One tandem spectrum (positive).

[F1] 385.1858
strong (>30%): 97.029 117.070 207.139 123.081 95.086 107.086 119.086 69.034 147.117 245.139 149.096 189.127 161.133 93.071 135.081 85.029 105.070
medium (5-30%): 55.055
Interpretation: By mass alone: 161.133 C12H17+, 149.096 C10H13O+, 147.117 C11H15+, 135.081 C9H11O+, 123.081 C8H11O+, 119.086 C9H11+, 117.070 C9H9+, 107.086 C8H11+, 105.070 C8H9+, 97.029 C5H5O2+, 95.086 C7H11+, 85.029 C4H5O2+. Energy setting: 27.5.

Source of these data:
Organism listed for the study: Perilla frutescens
MS platform: Q Exactive
Project: Reference metabolome of Perilla frutescens, several tissues, redundant spectra removed
